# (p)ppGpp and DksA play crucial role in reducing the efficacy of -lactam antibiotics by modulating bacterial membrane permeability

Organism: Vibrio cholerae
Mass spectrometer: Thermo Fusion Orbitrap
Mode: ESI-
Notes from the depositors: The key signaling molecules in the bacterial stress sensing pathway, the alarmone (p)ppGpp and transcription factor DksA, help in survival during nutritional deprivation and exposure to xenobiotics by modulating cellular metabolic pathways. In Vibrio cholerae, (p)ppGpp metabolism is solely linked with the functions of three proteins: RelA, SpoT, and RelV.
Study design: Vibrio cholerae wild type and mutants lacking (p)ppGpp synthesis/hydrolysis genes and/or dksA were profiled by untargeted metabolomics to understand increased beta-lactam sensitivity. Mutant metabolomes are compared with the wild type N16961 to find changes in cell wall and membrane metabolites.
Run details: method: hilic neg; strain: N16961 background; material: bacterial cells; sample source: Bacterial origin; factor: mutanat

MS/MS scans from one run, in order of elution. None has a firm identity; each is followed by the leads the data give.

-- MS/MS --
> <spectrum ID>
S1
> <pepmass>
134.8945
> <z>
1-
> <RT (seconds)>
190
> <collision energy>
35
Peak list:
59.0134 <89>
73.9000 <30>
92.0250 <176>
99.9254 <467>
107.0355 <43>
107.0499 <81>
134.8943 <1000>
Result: No confident match or formula.

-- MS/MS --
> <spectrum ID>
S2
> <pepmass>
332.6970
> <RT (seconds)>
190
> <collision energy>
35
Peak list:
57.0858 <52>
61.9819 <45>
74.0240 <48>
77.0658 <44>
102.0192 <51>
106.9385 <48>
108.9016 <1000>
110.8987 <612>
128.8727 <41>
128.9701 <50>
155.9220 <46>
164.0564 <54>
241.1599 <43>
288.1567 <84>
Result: Reads as inorganic or metal-containing ion. This scan alone may not settle the call.

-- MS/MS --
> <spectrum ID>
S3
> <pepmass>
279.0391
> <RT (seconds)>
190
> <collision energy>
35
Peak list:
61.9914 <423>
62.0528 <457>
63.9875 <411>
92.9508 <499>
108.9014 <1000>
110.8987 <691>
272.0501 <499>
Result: Reads as inorganic or metal-containing ion.

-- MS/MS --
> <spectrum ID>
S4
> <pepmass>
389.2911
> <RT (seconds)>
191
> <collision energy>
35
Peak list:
59.0135 <1000> = C2H3O2-
92.9274 <115>
Result: Ion formula C21H41O6-; adduct and structure open. This scan alone may not settle the call.

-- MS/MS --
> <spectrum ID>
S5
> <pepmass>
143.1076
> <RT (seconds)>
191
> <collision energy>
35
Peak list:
59.0135 <1000> = C2H3O2-
143.1073 <559> = precursor
Result: Likely formula C8H16O2 ([M-H]-, ion C8H15O2-).
Possible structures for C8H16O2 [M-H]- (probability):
  Hexyl acetate, CCCCCCOC(C)=O: 25%
  something else: 75%

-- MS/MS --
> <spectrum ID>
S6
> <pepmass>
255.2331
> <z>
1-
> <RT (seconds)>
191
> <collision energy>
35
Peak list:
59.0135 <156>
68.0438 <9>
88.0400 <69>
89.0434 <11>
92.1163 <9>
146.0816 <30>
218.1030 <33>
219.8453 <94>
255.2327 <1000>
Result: Likely formula C16H32O2 ([M-H]-, ion C16H31O2-).

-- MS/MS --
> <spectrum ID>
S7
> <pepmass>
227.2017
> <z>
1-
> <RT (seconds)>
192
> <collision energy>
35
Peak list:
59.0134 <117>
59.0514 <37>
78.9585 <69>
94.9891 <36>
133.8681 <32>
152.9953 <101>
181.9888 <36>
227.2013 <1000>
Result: Ion formula probably C14H27O2-.

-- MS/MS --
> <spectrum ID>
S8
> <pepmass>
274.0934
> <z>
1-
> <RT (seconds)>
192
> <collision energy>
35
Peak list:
89.0241 <1000> = C3H5O3-
96.0936 <110>
100.0790 <125>
118.1093 <119>
221.0522 <142>
274.0933 <373> = precursor
Result: Likely formula C11H17NO7 ([M-H]-, ion C11H16NO7-).
Possible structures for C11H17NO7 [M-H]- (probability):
  CC(O)=NC1C2OCC(O2)C(O)C1OC(C)C(=O)O: 35%
  CC(=O)NC1C2COC(O2)C(O)C1OC(C)C(=O)O: 6%
  something else: 59%
